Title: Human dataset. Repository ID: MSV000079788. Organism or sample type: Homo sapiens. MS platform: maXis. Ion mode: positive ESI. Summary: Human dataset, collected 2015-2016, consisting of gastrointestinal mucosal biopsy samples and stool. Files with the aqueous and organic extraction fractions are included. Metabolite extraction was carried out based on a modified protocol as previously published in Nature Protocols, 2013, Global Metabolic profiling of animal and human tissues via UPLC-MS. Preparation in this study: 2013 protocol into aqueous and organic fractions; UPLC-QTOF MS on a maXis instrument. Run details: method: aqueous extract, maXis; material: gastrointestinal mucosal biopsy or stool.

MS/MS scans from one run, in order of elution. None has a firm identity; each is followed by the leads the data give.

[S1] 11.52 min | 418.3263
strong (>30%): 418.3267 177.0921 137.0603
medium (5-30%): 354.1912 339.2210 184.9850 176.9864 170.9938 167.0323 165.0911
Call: Tentative composition C24H45NNaO3+. Another ion of the same compound would help confirm this.

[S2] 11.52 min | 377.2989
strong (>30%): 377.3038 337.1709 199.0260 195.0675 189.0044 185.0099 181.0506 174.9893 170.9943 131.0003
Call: No annotation.

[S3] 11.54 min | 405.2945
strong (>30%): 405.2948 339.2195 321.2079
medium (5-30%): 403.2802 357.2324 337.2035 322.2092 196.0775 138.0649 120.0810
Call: Fragments with one fitting formula: 120.0810 C8H10N+.

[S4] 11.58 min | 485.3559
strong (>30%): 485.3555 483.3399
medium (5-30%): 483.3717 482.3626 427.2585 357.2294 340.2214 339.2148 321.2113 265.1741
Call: Unassigned.

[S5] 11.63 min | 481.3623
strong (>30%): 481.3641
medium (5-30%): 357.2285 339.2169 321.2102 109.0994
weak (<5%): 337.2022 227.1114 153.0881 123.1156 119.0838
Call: Tentative composition C30H50NaO3+. Another ion of the same compound would help confirm this.

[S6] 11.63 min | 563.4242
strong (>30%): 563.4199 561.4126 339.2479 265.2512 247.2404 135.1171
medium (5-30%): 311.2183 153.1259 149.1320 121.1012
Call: Fragments with one fitting formula: 135.1171 C10H15+, 121.1012 C9H13+.

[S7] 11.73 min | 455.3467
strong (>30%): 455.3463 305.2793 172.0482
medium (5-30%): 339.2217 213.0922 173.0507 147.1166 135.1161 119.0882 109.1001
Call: Fragments with one fitting formula: 147.1166 C11H15+.

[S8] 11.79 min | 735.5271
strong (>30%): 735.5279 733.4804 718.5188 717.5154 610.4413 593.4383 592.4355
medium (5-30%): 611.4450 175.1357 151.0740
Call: Tentative composition C41H77NaO7P+. Another ion of the same compound would help confirm this.
